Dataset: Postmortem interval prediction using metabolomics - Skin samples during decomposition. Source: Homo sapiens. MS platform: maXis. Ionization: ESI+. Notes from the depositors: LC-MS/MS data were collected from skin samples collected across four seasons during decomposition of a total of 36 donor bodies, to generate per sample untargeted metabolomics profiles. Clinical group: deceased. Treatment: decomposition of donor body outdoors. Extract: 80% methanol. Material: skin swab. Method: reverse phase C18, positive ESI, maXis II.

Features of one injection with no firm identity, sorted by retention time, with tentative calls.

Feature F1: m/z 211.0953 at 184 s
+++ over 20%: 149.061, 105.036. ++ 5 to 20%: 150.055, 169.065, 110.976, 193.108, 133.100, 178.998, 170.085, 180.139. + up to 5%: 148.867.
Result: Likely 2-(2-Hydroxyethoxy)ethyl benzoate, O=C(OCCOCCO)c1ccccc1 (C11H14O4, [M+H]+). Class: Benzene and substituted derivatives. A better scan would help confirm this.
Chance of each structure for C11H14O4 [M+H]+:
- 2-(2-Hydroxyethoxy)ethyl benzoate, O=C(OCCOCCO)c1ccccc1 (0.77)
- other (0.23)
Fragment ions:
- 149.061: C9H9O2+ (*CCOC(=O)c1ccccc1)
- 133.100: C10H13+ (loss of CH2O4)

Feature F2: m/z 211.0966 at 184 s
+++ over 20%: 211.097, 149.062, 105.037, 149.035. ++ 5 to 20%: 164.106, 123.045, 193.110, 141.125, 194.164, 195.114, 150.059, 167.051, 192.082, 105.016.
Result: Composition C11H15O4+; not identified further. A better scan would help confirm this. Some main peaks are unassigned, so the spectrum may be mixed.

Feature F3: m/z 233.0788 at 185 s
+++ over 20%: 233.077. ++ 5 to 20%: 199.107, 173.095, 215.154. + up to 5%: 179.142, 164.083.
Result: Tentative composition C11H14NaO4+. This ion alone may not settle the call.

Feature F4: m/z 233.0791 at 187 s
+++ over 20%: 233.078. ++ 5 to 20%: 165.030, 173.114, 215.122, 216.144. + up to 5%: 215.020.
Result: Tentative composition C11H14NaO4+. This ion alone may not settle the call.

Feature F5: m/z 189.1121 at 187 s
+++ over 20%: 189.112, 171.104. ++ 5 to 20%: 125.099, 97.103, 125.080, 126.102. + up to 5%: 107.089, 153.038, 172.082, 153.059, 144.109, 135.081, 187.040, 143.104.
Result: Composition C9H17O4+; not identified further. A better scan would help confirm this.

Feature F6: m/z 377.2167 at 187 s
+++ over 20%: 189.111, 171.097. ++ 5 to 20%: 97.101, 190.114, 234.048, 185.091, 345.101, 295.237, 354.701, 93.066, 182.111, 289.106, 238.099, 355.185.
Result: Likely Azelaic acid, O=C(O)CCCCCCCC(=O)O (C9H16O4, [2M+H]+). Class: Fatty Acyls. This ion alone may not settle the call.
Fragment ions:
- 189.111: C9H17O4+ (loss of C9H16O4)
- 97.101: C7H13+

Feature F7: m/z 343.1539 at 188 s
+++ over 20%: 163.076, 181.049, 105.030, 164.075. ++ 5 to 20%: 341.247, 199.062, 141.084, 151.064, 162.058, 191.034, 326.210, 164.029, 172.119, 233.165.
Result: [M+H]+ of C20H22O5; probably Di(propylene glycol) dibenzoate, CC(COCC(C)OC(=O)c1ccccc1)OC(=O)c1ccccc1 or a near isomer.
Chance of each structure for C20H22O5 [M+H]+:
- Di(propylene glycol) dibenzoate, CC(COCC(C)OC(=O)c1ccccc1)OC(=O)c1ccccc1 (0.43)
- 3-(3-benzoyloxypropoxy)propyl benzoate, O=C(OCCCOCCCOC(=O)c1ccccc1)c1ccccc1 (0.07)
- 2-(2-benzoyloxypropoxy)propyl benzoate, CC(COC(=O)c1ccccc1)OCC(C)OC(=O)c1ccccc1 (0.06)
- other (0.44)
Fragment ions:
- 199.062: C9H11O5+ (loss of C11H12)
- 191.034: C10H7O4+ (loss of C10H16O)
- 181.049: C9H9O4+ (loss of C11H14O)
- 163.076: C10H11O2+ (loss of C10H12O3)

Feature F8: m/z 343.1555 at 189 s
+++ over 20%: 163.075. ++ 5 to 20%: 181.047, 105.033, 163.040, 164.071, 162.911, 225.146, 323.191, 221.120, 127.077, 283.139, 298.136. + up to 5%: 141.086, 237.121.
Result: [M+H]+ of C20H22O5; best candidate, uncertain: Di(propylene glycol) dibenzoate, CC(COCC(C)OC(=O)c1ccccc1)OC(=O)c1ccccc1.
Chance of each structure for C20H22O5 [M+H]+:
- Di(propylene glycol) dibenzoate, CC(COCC(C)OC(=O)c1ccccc1)OC(=O)c1ccccc1 (0.52)
- 2-(2-benzoyloxypropoxy)propyl benzoate, CC(COC(=O)c1ccccc1)OCC(C)OC(=O)c1ccccc1 (0.08)
- 3-(3-benzoyloxypropoxy)propyl benzoate, O=C(OCCCOCCCOC(=O)c1ccccc1)c1ccccc1 (0.05)
- other (0.35)
Fragment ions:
- 163.075: C10H11O2+ (loss of C10H12O3)
- 163.040: C9H7O3+ (loss of C11H16O2)
- 127.077: C7H11O2+
- 105.033: C7H5O+

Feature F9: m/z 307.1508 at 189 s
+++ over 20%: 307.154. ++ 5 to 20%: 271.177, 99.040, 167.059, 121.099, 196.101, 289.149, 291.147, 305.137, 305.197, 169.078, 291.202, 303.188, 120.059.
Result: Tentative composition C15H24NaO5+. This ion alone may not settle the call.

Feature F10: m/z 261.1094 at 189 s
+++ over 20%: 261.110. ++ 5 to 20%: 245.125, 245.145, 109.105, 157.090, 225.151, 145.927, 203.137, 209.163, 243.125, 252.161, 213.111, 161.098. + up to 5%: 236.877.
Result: Composition C13H18NaO4+; not identified further. This ion alone may not settle the call.

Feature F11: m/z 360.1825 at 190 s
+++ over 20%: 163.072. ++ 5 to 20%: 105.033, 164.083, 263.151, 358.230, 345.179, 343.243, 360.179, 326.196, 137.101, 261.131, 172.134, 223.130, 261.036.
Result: Tentative composition C20H26NO5+. A better scan would help confirm this. Some main peaks are unassigned, so the spectrum may be mixed.

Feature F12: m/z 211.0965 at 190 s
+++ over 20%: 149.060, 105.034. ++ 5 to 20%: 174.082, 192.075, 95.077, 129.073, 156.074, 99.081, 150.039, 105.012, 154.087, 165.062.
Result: Likely 2-(2-Hydroxyethoxy)ethyl benzoate, O=C(OCCOCCO)c1ccccc1 (C11H14O4, [M+H]+).
Chance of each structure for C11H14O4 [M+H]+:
- 2-(2-Hydroxyethoxy)ethyl benzoate, O=C(OCCOCCO)c1ccccc1 (0.70)
- other (0.30)
Fragment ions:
- 149.060: C9H9O2+ (*CCOC(=O)c1ccccc1)
- 105.034: C7H5O+ benzoyl
- 99.081: C6H11O+ (loss of C5H4O3)

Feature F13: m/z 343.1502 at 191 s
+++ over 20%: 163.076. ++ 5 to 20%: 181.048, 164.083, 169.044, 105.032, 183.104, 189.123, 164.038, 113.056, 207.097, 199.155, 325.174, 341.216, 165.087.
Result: [M+H]+ of C20H22O5; best candidate, uncertain: Di(propylene glycol) dibenzoate, CC(COCC(C)OC(=O)c1ccccc1)OC(=O)c1ccccc1.
Chance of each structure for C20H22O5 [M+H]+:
- Di(propylene glycol) dibenzoate, CC(COCC(C)OC(=O)c1ccccc1)OC(=O)c1ccccc1 (0.52)
- other (0.48)
Fragment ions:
- 181.048: C9H9O4+ (loss of C11H14O)
- 163.076: C10H11O2+ (loss of C10H12O3)

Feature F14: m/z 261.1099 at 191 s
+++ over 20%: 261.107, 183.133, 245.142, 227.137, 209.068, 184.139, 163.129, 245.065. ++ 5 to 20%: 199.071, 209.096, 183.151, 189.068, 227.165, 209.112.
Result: Composition C13H18NaO4+; not identified further. This ion alone may not settle the call. Some main peaks are unassigned, so the spectrum may be mixed.

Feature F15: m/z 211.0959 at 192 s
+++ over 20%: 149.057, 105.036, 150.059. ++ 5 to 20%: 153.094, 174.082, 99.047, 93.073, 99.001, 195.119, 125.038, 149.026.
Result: Composition C11H15O4+; not identified further. A better scan would help confirm this. Some main peaks are unassigned, so the spectrum may be mixed.

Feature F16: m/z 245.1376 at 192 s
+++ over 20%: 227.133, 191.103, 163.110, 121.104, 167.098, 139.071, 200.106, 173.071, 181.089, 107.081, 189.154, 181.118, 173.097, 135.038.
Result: Not annotated.

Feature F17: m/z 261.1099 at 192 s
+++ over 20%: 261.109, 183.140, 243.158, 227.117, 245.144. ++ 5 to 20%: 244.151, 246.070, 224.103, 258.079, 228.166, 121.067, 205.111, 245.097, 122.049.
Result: Tentative composition C13H18NaO4+. This ion alone may not settle the call. Some main peaks are unassigned, so the spectrum may be mixed.

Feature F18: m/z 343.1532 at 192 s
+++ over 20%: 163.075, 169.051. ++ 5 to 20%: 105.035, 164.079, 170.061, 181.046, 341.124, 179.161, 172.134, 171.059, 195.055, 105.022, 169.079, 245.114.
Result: [M+H]+ of C20H22O5; probably Di(propylene glycol) dibenzoate, CC(COCC(C)OC(=O)c1ccccc1)OC(=O)c1ccccc1 or a near isomer.
Chance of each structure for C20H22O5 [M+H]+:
- Di(propylene glycol) dibenzoate, CC(COCC(C)OC(=O)c1ccccc1)OC(=O)c1ccccc1 (0.43)
- 3-(3-benzoyloxypropoxy)propyl benzoate, O=C(OCCCOCCCOC(=O)c1ccccc1)c1ccccc1 (0.06)
- 2-(2-benzoyloxypropoxy)propyl benzoate, CC(COC(=O)c1ccccc1)OCC(C)OC(=O)c1ccccc1 (0.06)
- other (0.45)
Fragment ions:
- 169.051: C8H9O4+ (loss of C12H14O)
- 163.075: C10H11O2+ (loss of C10H12O3)
- 105.035: C7H5O+

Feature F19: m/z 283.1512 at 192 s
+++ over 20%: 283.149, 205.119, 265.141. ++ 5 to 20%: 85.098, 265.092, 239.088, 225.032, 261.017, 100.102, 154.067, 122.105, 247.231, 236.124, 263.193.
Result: Losses from the precursor: H2O to 265.141.

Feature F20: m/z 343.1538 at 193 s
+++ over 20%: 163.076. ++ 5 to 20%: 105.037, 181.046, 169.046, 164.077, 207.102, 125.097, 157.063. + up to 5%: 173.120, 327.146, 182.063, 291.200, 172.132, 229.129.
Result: [M+H]+ of C20H22O5; probably Di(propylene glycol) dibenzoate, CC(COCC(C)OC(=O)c1ccccc1)OC(=O)c1ccccc1 or a near isomer.
Chance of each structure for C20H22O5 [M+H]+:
- Di(propylene glycol) dibenzoate, CC(COCC(C)OC(=O)c1ccccc1)OC(=O)c1ccccc1 (0.43)
- 2-(2-benzoyloxypropoxy)propyl benzoate, CC(COC(=O)c1ccccc1)OCC(C)OC(=O)c1ccccc1 (0.04)
- other (0.53)
Fragment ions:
- 207.102: C12H15O3+ (loss of C8H8O2)
- 163.076: C10H11O2+ (loss of C10H12O3)
- 125.097: C8H13O+

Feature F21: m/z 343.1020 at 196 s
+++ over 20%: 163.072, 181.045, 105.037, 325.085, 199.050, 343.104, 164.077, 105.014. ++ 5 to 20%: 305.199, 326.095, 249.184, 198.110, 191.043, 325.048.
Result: Composition C15H19O9+; not identified further. A better scan would help confirm this. Some main peaks are unassigned, so the spectrum may be mixed.

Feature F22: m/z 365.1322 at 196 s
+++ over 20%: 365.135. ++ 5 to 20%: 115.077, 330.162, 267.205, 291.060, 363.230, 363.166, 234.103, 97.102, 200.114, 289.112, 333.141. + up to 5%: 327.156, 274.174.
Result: Tentative composition C20H22NaO5+. This ion alone may not settle the call.

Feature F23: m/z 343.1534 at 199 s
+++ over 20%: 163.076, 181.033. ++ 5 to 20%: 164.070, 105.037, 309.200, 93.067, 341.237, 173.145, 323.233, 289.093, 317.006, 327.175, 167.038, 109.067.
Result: [M+H]+ of C20H22O5; probably Di(propylene glycol) dibenzoate, CC(COCC(C)OC(=O)c1ccccc1)OC(=O)c1ccccc1 or a near isomer.
Chance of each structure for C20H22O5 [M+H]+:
- Di(propylene glycol) dibenzoate, CC(COCC(C)OC(=O)c1ccccc1)OC(=O)c1ccccc1 (0.43)
- 3-(3-benzoyloxypropoxy)propyl benzoate, O=C(OCCCOCCCOC(=O)c1ccccc1)c1ccccc1 (0.04)
- 2-(2-benzoyloxypropoxy)propyl benzoate, CC(COC(=O)c1ccccc1)OCC(C)OC(=O)c1ccccc1 (0.04)
- other (0.49)
Fragment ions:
- 163.076: C10H11O2+ (loss of C10H12O3)

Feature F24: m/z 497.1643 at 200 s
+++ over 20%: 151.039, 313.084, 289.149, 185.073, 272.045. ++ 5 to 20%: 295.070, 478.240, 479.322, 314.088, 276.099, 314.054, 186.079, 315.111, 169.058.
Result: Tentative composition C23H29O12+. A better scan would help confirm this. Some main peaks are unassigned, so the spectrum may be mixed.

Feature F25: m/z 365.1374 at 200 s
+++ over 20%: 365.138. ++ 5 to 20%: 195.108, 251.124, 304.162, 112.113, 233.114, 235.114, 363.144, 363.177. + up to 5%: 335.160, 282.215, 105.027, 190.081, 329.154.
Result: Tentative composition C20H22NaO5+. This ion alone may not settle the call.

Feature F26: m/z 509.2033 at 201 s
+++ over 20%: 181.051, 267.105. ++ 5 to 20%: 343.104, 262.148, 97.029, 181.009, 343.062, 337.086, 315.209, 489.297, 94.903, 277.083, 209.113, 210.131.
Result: Ion C25H33O11+, likely [M+H]+ of C25H32O11; structure open. A better scan would help confirm this.
Fragment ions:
- 343.104: C15H19O9+ (loss of C10H14O2)
- 267.105: C10H19O8+
- 181.051: C9H9O4+
- 97.029: C5H5O2+

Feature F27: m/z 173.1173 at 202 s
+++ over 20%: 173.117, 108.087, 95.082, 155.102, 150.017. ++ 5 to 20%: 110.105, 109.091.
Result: Composition C9H17O3+; not identified further. A better scan would help confirm this. Some main peaks are unassigned, so the spectrum may be mixed.

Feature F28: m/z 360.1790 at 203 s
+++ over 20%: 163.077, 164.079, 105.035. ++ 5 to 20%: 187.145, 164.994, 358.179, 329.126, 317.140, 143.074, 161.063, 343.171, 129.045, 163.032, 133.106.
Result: Composition C20H26NO5+; not identified further. A better scan would help confirm this. Some main peaks are unassigned, so the spectrum may be mixed.

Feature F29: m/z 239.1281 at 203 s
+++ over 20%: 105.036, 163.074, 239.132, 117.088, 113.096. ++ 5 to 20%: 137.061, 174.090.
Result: Ion C13H19O4+, likely [M+H]+ of C13H18O4; structure open.
